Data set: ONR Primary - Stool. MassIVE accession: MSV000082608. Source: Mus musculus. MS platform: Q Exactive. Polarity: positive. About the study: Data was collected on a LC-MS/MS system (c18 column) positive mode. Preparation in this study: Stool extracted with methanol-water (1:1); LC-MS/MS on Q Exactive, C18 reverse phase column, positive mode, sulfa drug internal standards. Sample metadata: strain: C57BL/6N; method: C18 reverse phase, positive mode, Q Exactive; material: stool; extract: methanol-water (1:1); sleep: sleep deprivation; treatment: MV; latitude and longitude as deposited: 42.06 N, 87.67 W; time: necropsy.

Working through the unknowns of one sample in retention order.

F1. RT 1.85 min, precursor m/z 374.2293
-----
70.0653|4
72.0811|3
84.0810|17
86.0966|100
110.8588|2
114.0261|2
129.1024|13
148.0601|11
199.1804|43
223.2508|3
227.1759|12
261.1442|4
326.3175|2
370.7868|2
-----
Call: [M+H]+ of C17H31N3O6; a weak lead is Ile-Ile-Glu, CCC(C)C(N)C(=O)NC(C(=O)NC(CCC(=O)O)C(=O)O)C(C)CC or something close to it.
Peaks:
  70.0653 = C4H8N+
  84.0810 = C5H10N+
  86.0966 = C5H12N+
  129.1024 = C6H13N2O+
  148.0601 = C5H10NO4+
  199.1804 = C11H23N2O+ (C6H9NO5 lost)
  227.1759 = C12H23N2O2+ (C5H9NO4 lost)
  261.1442 = C11H21N2O5+ (C6H11NO lost)
Candidates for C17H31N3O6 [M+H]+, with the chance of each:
  Ile-Ile-Glu, CCC(C)C(N)C(=O)NC(C(=O)NC(CCC(=O)O)C(=O)O)C(C)CC: 0.17
  Leu-Leu-Glu, CC(C)CC(N)C(=O)NC(CC(C)C)C(=O)NC(CCC(=O)O)C(=O)O: 0.10
  Ile-Leu-Glu, CCC(C)C(N)C(=O)NC(CC(C)C)C(=O)NC(CCC(=O)O)C(=O)O: 0.07
  Leu-Ile-Glu, CCC(C)C(NC(=O)C(N)CC(C)C)C(=O)NC(CCC(=O)O)C(=O)O: 0.05
  something else: 0.61

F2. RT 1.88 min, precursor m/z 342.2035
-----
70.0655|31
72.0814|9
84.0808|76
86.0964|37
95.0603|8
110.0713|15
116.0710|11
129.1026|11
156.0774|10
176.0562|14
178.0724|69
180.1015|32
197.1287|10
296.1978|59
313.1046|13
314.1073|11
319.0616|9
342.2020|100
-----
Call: Losses from the precursor: CH2O2 to 296.1978. By mass alone: 129.1026 C6H13N2O+, 116.0710 C5H10NO2+, 110.0713 C5H8N3+, 95.0603 C5H7N2+, 86.0964 C5H12N+, 84.0808 C5H10N+, 72.0814 C4H10N+, 70.0655 C4H8N+. Often a marker: 110.0713 (histidine immonium), 86.0964 (leucine or isoleucine immonium), 84.0808 (lysine or pipecolate immonium); isomers are possible.

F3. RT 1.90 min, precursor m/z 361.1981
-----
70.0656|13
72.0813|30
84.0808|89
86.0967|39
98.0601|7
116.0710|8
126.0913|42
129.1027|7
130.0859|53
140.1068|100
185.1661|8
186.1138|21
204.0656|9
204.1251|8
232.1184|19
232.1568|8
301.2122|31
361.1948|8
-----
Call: By mass alone: 140.1068 C8H14NO+, 129.1027 C6H13N2O+, 126.0913 C7H12NO+, 116.0710 C5H10NO2+, 98.0601 C5H8NO+, 86.0967 C5H12N+, 84.0808 C5H10N+, 72.0813 C4H10N+, 70.0656 C4H8N+. Often a marker: 86.0967 (leucine or isoleucine immonium), 84.0808 (lysine or pipecolate immonium); isomers are possible.

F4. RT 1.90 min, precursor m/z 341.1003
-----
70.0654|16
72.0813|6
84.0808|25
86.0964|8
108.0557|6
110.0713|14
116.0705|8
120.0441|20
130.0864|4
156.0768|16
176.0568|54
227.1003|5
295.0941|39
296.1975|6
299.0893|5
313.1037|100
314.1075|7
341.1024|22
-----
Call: Ion C15H13N6O4+, likely [M+H]+ of C15H12N6O4; structure open. Class: Pteridines and derivatives.
Peaks:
  108.0557 = C5H6N3+
  110.0713 = C5H8N3+
  120.0441 = C7H6NO+
  176.0568 = C7H6N5O+ (C8H7NO3 lost)
  295.0941 = C14H11N6O2+ (CH2O2 lost)
  299.0893 = C13H11N6O3+ (C2H2O lost)
  313.1037 = C14H13N6O3+ (CO lost)
  341.1024 = precursor
Candidates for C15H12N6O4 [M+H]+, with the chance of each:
  Nc1nc2ncc(CN(C=O)c3ccc(C(=O)O)cc3)nc2c(=O)[nH]1: 0.44
  Nc1nc2ncc(CNc3ccc(C(=O)C(=O)O)cc3)nc2c(=O)[nH]1: 0.12
  Nc1nc2ncc(CNc3ccc(C(=O)OC=O)cc3)nc2c(=O)[nH]1 (in silico): 0.03
  something else: 0.41

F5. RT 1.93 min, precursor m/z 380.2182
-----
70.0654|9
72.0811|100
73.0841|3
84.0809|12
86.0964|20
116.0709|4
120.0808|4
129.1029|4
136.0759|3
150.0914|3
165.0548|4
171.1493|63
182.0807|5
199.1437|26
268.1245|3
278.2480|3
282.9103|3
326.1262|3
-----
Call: [M+H]+ of C19H29N3O5; probably Val-Val-Tyr, CC(C)C(N)C(=O)NC(C(=O)NC(Cc1ccc(O)cc1)C(=O)O)C(C)C or a near isomer.
Peaks:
  70.0654 = C4H8N+
  72.0811 = C4H10N+
  84.0809 = C5H10N+
  86.0964 = C5H12N+
  116.0709 = C5H10NO2+
  171.1493 = C9H19N2O+
  182.0807 = C9H12NO3+ (C10H18N2O2 lost)
  199.1437 = C10H19N2O2+ (C9H11NO3 lost)
Candidates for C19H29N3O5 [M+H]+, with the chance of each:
  Val-Val-Tyr, CC(C)C(N)C(=O)NC(C(=O)NC(Cc1ccc(O)cc1)C(=O)O)C(C)C: 0.70
  something else: 0.30

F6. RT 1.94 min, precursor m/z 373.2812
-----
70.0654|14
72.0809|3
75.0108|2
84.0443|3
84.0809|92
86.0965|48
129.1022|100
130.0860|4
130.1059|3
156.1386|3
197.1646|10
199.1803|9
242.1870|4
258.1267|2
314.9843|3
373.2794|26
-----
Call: [M+H]+ of C18H36N4O4; a weak lead is Leu-Lys-Leu, CC(C)CC(N)C(=O)NC(CCCCN)C(=O)NC(CC(C)C)C(=O)O or something close to it. Class: Polypeptides.
Peaks:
  70.0654 = C4H8N+
  84.0809 = C5H10N+
  86.0965 = C5H12N+
  129.1022 = C6H13N2O+
  197.1646 = C11H21N2O+ (C7H16N2O3 lost)
  199.1803 = C11H23N2O+ (C7H14N2O3 lost)
  373.2794 = precursor

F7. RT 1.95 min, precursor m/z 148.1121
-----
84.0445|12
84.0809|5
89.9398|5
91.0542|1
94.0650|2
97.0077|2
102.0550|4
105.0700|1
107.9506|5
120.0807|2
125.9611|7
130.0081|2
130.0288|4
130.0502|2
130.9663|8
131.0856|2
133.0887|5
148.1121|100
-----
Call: Ion formula C10H14N+; adduct and structure open. This ion alone may not settle the call.

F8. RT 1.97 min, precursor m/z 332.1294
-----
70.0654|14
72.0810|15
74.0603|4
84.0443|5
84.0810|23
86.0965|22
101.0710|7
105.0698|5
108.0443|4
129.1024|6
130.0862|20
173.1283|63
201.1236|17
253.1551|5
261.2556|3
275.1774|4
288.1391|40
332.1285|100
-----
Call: Ion formula probably C16H23NNaO3S+. This ion alone may not settle the call.
Peaks:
  70.0654 = C4H8N+
  72.0810 = C4H10N+
  74.0603 = C3H8NO+
  84.0443 = C4H6NO+
  84.0810 = C5H10N+
  86.0965 = C5H12N+
  105.0698 = C8H9+
  108.0443 = C6H6NO+
  130.0862 = C6H12NO2+
  288.1391 = C15H23NNaOS+ (CO2 lost)
  332.1285 = precursor

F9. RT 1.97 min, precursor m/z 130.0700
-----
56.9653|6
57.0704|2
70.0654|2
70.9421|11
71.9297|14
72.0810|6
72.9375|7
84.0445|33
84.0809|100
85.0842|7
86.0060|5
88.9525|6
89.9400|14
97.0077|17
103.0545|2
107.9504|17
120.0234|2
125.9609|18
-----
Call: By mass alone: 84.0809 C5H10N+, 72.0810 C4H10N+. Often a marker: 84.0809 (lysine or pipecolate immonium); isomers are possible.

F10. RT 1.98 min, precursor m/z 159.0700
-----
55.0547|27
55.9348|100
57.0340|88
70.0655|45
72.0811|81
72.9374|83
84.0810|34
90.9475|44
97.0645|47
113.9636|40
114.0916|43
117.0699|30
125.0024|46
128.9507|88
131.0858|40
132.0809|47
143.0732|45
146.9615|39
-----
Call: By mass alone: 114.0916 C6H12NO+, 84.0810 C5H10N+, 72.0811 C4H10N+, 70.0655 C4H8N+, 55.0547 C4H7+. Often a marker: 84.0810 (lysine or pipecolate immonium), 70.0655 (proline immonium); isomers are possible.

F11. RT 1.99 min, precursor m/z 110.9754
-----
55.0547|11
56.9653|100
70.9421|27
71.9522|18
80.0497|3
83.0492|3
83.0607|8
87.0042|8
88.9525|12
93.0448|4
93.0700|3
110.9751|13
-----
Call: Reads as inorganic or metal-containing ion.

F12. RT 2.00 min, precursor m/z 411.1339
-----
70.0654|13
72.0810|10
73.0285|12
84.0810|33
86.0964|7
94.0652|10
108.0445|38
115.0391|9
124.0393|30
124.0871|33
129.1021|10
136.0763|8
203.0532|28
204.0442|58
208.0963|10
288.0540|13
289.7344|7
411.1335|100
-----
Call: Ion formula probably C17H23N4O6S+.
Peaks:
  70.0654 = C4H8N+
  72.0810 = C4H10N+
  73.0285 = C3H5O2+
  84.0810 = C5H10N+
  86.0964 = C5H12N+
  94.0652 = C6H8N+
  108.0445 = C6H6NO+
  115.0391 = C5H7O3+
  124.0393 = C6H6NO2+
  124.0871 = C6H10N3+
  129.1021 = C6H13N2O+
  136.0763 = C8H10NO+
  203.0532 = C12H11OS+
  208.0963 = C11H14NO3+
  288.0540 = C11H14NO6S+ (C6H9N3 lost)
  411.1335 = precursor
Candidates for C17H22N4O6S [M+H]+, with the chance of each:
  Cc1cc(C)nc(NS(=O)(=O)c2ccc(NC3OCC(O)C(O)C3O)cc2)n1 (in silico): 0.12
  something else: 0.88

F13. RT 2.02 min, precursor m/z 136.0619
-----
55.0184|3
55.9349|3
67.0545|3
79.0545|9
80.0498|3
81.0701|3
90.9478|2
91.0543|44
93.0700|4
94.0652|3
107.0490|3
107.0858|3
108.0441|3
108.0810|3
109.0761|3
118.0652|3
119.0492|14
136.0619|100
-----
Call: Ion formula probably C5H6N5+.

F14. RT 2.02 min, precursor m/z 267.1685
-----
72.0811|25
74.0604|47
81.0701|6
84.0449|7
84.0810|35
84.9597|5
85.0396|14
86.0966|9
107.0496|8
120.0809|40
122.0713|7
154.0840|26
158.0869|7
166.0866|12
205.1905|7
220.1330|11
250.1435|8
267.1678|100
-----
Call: Ion C12H24N2NaO3+, likely [M+Na]+ of C12H24N2O3; structure open.
Peaks:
  72.0811 = C4H10N+ (C8H14NNaO3 lost)
  74.0604 = C3H8NO+ (C9H16NNaO2 lost)
  81.0701 = C6H9+ (C6H15N2NaO3 lost)
  84.0449 = C4H6NO+ (C8H18NNaO2 lost)
  84.0810 = C5H10N+ (C7H14NNaO3 lost)
  85.0396 = C3H5N2O+ (C9H19NaO2 lost)
  86.0966 = C5H12N+ (C7H12NNaO3 lost)
  107.0496 = C7H7O+ (C5H17N2NaO2 lost)
  120.0809 = C8H10N+ (C4H14NNaO3 lost)
  154.0840 = C6H13NNaO2+ (C6H11NO lost)
  166.0866 = C9H12NO2+ (C3H12NNaO lost)
  267.1678 = precursor
Candidates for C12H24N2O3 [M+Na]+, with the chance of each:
  Leucylleucine, CC(C)CC(N)C(=O)NC(CC(C)C)C(=O)O: 0.20
  Isoleucylisoleucine, CCC(C)C(N)C(=O)NC(C(=O)O)C(C)CC: 0.09
  H-Ile-Leu-OH, CCC(C)C(N)C(=O)NC(CC(C)C)C(=O)O: 0.07
  H-Leu-Ile-OH, CCC(C)C(NC(=O)C(N)CC(C)C)C(=O)O: 0.05
  something else: 0.59

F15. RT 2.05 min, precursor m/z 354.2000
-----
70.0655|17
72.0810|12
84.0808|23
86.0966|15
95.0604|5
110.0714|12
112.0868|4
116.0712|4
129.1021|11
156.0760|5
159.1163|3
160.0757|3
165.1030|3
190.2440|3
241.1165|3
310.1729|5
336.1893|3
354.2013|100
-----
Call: [M+Na]+ of C15H29N3O5; a weak lead is Val-Thr-Ile, CCC(C)C(NC(=O)C(NC(=O)C(N)C(C)C)C(C)O)C(=O)O or something close to it. This ion alone may not settle the call.
Peaks:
  70.0655 = C4H8N+
  72.0810 = C4H10N+
  84.0808 = C5H10N+
  86.0966 = C5H12N+
  95.0604 = C5H7N2+
  110.0714 = C5H8N3+
  112.0868 = C5H10N3+
  116.0712 = C5H10NO2+
  129.1021 = C6H13N2O+
  159.1163 = C12H15+ (C3H14N3NaO5 lost)
  160.0757 = C10H10NO+ (C5H19N2NaO4 lost)
  165.1030 = C9H13N2O+ (C6H16NNaO4 lost)
  241.1165 = C9H18N2NaO4+ (C6H11NO lost)
  310.1729 = C13H25N3NaO4+ (C2H4O lost)
  336.1893 = C15H27N3NaO4+ (H2O lost)
  354.2013 = precursor
